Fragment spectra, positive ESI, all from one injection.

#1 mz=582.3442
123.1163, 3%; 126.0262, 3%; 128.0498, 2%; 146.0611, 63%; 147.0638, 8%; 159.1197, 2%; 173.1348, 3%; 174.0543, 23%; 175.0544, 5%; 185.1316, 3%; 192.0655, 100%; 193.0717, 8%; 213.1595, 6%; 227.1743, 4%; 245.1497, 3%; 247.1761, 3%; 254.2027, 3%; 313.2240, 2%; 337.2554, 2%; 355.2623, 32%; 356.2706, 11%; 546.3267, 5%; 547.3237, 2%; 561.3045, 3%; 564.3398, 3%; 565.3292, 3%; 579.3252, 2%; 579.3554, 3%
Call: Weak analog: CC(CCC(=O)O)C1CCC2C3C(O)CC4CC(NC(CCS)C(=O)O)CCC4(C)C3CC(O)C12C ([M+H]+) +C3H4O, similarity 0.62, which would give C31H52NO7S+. Elutes at 6.6 min.

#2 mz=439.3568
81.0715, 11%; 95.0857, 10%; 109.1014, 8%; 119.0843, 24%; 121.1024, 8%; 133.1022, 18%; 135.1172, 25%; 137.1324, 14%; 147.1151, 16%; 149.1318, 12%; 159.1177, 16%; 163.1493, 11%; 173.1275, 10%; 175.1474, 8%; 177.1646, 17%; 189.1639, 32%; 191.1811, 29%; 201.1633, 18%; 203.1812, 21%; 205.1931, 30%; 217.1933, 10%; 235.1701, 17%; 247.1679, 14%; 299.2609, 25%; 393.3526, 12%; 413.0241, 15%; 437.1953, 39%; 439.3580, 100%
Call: Ion C30H47O2+, likely [M+H]+ of C30H46O2; structure open. Elutes at 6.6 min.

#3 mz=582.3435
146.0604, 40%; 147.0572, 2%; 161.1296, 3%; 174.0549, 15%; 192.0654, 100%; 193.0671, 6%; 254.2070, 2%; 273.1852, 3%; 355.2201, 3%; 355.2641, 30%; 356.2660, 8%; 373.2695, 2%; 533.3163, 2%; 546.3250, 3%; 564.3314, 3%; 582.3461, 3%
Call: Tentative formulas, best first: C29H53NNaO7S+ (score 0.12, explains 95%). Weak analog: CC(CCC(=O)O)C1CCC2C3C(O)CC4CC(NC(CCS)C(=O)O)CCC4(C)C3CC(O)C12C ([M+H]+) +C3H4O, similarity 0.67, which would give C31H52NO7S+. Elutes at 6.7 min.

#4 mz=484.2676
81.0713, 6%; 88.0397, 18% <C3H6NO2+>; 106.0496, 20% <C3H8NO3+>; 121.1011, 8% <C9H13+>; 133.0994, 6%; 140.0647, 9%; 149.0990, 6%; 155.0081, 11%; 171.1202, 7%; 173.0216, 9% <C3H10O6P+>; 173.1352, 6%; 201.1595, 7%; 254.2034, 6%; 299.2589, 100% <C18H35O3+ (C3H8NO6P lost)>; 300.2641, 29%; 312.2532, 11% <C18H34NO3+ (C3H9O6P lost)>; 319.2488, 6% <C17H35O5+ (C4H8NO4P lost)>; 379.2206, 23%; 380.2325, 13%; 430.8416, 9%; 431.3632, 7%; 439.8395, 7%; 440.3450, 6%; 441.3433, 10%; 449.3556, 7%; 466.2570, 11% <C21H41NO8P+ (H2O lost)>; 481.3290, 14%; 484.2693, 32% <C21H43NO9P+ (precursor)>
Call: Likely the lipid LPS 15:0 (C21H42NO9P, [M+H]+). Elutes at 6.5 min.

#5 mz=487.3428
88.0391, 6%; 119.0878, 5%; 145.1016, 6% <C11H13+>; 147.1166, 14% <C11H15+>; 161.1304, 6%; 173.1295, 10%; 189.1266, 5% <C13H17O+>; 203.1461, 6%; 221.1508, 13%; 222.1592, 6%; 231.1381, 5% <C15H19O2+>; 299.2536, 9%; 313.2752, 5% <C19H37O3+ (C11H10O2 lost)>; 379.2240, 5%; 380.2258, 4%; 405.3130, 5% <C29H41O+ (CH6O4 lost)>; 433.3123, 13% <C30H41O2+ (3 H2O lost)>; 443.5316, 5%; 451.2529, 5%; 451.3192, 100% <C30H43O3+ (2 H2O lost)>; 452.2908, 4%; 452.3272, 11% <C30H44O3+•>; 453.3269, 9%; 469.3304, 21% <C30H45O4+ (H2O lost)>; 470.3362, 7%; 485.2458, 6%; 485.3422, 11%; 487.3376, 10% <C30H47O5+ (precursor)>
Call: Ion C30H47O5+, likely [M+H]+ of C30H46O5; structure open. Elutes at 6.6 min.

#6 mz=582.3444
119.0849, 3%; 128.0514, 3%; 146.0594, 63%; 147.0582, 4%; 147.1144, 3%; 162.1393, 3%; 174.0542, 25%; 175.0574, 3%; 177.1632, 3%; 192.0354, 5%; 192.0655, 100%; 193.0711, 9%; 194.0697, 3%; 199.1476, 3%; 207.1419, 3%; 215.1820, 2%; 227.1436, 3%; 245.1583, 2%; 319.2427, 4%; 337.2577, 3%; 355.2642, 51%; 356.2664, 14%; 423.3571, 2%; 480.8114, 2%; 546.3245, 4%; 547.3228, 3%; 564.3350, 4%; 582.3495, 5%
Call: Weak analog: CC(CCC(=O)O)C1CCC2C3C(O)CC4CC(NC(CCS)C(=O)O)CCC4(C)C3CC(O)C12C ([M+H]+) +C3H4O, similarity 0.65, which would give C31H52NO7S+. Elutes at 6.7 min.

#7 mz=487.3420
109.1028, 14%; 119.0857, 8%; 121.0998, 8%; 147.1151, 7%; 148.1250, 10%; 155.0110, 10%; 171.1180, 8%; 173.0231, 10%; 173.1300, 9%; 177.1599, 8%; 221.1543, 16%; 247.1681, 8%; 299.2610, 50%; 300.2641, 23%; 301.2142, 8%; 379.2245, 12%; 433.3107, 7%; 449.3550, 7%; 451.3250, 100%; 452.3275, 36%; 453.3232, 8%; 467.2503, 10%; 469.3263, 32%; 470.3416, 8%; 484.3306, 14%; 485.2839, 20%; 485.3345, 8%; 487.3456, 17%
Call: Ion formula C30H47O5+; adduct and structure open. This scan alone may not settle the call. Elutes at 6.7 min.

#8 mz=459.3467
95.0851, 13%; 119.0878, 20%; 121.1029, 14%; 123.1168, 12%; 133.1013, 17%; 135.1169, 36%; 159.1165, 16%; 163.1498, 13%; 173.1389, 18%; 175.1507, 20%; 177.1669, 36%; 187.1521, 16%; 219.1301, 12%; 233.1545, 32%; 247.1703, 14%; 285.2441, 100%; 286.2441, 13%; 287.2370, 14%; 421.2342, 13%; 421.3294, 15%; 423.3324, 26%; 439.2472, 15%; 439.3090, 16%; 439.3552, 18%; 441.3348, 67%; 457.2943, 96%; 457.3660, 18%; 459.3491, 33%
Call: Ion formula C29H47O4+; adduct and structure open. This scan alone may not settle the call. Elutes at 6.5 min.

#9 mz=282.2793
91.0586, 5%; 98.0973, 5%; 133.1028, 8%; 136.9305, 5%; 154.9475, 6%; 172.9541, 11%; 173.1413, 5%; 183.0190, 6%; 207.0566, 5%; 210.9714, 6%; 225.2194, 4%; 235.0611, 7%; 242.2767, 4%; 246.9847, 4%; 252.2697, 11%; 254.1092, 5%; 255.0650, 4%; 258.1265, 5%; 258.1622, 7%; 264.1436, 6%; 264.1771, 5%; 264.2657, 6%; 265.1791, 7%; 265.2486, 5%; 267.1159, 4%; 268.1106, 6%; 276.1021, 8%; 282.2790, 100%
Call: Ion formula C18H36NO+; adduct and structure open. Elutes at 6.7 min.

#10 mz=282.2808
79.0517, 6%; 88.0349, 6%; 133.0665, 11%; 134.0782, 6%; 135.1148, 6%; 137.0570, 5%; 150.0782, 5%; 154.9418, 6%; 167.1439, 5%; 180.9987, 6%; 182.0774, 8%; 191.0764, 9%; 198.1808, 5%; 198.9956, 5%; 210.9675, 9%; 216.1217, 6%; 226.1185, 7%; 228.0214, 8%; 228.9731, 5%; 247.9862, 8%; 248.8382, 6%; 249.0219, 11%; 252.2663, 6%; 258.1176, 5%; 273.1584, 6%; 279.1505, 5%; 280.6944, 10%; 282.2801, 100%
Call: Ion formula C18H36NO+; adduct and structure open. This scan alone may not settle the call. Elutes at 6.6 min.

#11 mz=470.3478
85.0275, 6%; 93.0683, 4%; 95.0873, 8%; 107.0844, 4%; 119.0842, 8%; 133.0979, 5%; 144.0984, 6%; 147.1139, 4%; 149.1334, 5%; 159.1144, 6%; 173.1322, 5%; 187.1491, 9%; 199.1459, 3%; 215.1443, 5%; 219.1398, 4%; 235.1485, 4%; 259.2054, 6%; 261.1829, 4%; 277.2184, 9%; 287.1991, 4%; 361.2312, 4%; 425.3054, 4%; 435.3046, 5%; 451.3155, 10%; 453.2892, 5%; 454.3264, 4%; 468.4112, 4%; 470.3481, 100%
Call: Best ion formula, uncertain: C26H48NO6+. Elutes at 6.6 min.

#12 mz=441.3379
95.0837, 14%; 109.1004, 22% <C8H13+>; 119.0860, 14% <C9H11+>; 123.1173, 14% <C9H15+>; 133.1014, 22% <C10H13+>; 135.1182, 33%; 147.1162, 23% <C11H15+>; 149.1330, 26% <C11H17+>; 163.1499, 18%; 173.1316, 17% <C13H17+>; 177.1649, 32% <C13H21+>; 187.1477, 22% <C14H19+>; 189.1634, 31% <C14H21+>; 191.1788, 33% <C14H23+>; 201.1650, 26% <C15H21+>; 203.1817, 39%; 205.1949, 48% <C15H25+>; 206.2006, 16%; 233.1548, 38% <C15H21O2+>; 235.1701, 24% <C15H23O2+>; 247.1701, 27% <C16H23O2+ (C13H22O lost)>; 249.1814, 21%; 299.2578, 73% <C18H35O3+ (C11H10 lost)>; 300.2644, 13%; 423.3284, 38% <C29H43O2+ (H2O lost)>; 425.3475, 16%; 439.3568, 100%; 441.3368, 88% <C29H45O3+ (precursor)>
Call: Ion formula C29H45O3+; adduct and structure open. Elutes at 6.5 min.

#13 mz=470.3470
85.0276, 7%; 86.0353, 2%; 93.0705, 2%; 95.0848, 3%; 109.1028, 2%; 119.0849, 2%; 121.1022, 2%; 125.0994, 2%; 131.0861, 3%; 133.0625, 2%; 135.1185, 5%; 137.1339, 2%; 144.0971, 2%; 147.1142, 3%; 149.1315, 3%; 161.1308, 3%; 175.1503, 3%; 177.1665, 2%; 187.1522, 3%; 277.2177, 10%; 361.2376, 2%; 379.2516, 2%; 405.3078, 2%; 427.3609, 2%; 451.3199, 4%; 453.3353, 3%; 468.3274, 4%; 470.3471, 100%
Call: Best ion formula, uncertain: C26H48NO6+. Elutes at 6.6 min.

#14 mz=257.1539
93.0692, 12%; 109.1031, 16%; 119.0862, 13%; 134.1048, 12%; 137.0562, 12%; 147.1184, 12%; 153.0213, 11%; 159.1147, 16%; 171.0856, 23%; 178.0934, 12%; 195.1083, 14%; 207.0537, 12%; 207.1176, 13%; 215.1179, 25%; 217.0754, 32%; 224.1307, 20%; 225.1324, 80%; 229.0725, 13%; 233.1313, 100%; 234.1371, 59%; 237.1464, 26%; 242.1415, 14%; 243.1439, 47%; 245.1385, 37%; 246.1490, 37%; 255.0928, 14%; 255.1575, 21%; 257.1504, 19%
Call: Losses from the precursor: HF to 237.1464. Small ions: 119.0862 C9H11+. Elutes at 6.5 min.

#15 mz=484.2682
88.0406, 18%; 95.0855, 8% <C7H11+>; 106.0508, 29% <C3H8NO3+>; 117.0862, 6%; 155.0146, 6%; 173.0230, 8%; 175.1527, 9%; 177.0149, 8% <C2H10O7P+>; 189.1317, 6%; 200.1501, 6%; 207.1310, 5%; 219.0538, 5%; 221.1526, 6% <C14H21O2+>; 227.1396, 5% <C9H24O4P+>; 299.2574, 100% <C18H35O3+ (C3H8NO6P lost)>; 300.2596, 16%; 312.2491, 7%; 313.2829, 10%; 379.2285, 30%; 395.2543, 5% <C19H40O6P+ (C2H3NO3 lost)>; 443.3410, 8%; 447.2549, 6%; 451.3219, 48%; 466.2534, 31% <C21H41NO8P+ (H2O lost)>; 481.2780, 6%; 481.3349, 23%; 482.3648, 6%; 484.2685, 64% <C21H43NO9P+ (precursor)>
Call: Likely the lipid LPS 15:0 (C21H42NO9P, [M+H]+). Elutes at 6.6 min.

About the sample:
Species: Mus musculus
Acquired on: maXis
Material: cecum
Study: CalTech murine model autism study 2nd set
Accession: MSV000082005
